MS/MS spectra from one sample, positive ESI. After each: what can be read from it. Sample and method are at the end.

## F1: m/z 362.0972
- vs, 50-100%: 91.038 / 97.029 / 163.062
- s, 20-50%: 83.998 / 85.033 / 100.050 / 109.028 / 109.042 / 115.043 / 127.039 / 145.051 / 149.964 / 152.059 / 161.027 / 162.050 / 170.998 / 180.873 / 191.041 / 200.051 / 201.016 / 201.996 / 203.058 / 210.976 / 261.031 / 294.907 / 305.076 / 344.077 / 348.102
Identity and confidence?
Low-mass fragments fit 91.038 C3H7O3+. Elutes at 0.8 min.

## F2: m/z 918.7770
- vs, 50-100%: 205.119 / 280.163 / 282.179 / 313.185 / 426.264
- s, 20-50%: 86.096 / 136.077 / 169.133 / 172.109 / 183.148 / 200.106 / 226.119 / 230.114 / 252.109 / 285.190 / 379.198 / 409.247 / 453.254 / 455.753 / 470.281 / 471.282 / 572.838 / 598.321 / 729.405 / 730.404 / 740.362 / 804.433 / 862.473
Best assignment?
Low-mass fragments fit 86.096 C5H12N+. Possible markers: 86.096 (leucine or isoleucine immonium). Elutes at 4.3 min.

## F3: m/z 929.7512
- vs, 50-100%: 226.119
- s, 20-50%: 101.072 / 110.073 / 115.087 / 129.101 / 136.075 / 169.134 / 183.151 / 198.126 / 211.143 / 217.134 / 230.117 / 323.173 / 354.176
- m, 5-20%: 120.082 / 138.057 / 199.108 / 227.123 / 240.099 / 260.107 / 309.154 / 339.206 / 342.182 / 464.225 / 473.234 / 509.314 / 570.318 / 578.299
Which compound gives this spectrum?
Low-mass fragments fit 115.087 C5H11N2O+, 101.072 C4H9N2O+. Elutes at 5.0 min.

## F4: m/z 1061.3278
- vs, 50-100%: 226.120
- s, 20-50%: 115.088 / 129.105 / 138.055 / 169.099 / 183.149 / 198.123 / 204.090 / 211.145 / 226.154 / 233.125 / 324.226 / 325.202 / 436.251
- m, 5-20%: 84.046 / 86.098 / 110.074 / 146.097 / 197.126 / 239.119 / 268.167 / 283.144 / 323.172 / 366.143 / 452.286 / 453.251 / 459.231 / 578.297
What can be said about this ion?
Low-mass fragments fit 115.088 C5H11N2O+, 86.098 C5H12N+, 84.046 C4H6NO+. Possible markers: 86.098 (leucine or isoleucine immonium). Elutes at 5.0 min.

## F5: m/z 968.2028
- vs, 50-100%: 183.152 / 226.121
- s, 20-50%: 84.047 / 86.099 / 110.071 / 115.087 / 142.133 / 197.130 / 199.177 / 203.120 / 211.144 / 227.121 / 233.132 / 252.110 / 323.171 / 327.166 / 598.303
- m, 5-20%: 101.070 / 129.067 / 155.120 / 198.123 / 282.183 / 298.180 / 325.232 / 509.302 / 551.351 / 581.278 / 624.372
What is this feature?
Low-mass fragments fit 115.087 C5H11N2O+, 101.070 C4H9N2O+. Elutes at 5.1 min.

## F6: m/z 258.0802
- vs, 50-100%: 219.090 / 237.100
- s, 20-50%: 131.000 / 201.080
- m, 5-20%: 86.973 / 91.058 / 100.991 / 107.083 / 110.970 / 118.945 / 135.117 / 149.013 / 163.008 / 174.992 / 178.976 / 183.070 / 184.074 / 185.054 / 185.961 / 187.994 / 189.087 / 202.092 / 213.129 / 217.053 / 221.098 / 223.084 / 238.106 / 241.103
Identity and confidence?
Unknown. Elutes at 5.4 min.

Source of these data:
Sample origin: Homo sapiens
MS platform: maXis
Sample: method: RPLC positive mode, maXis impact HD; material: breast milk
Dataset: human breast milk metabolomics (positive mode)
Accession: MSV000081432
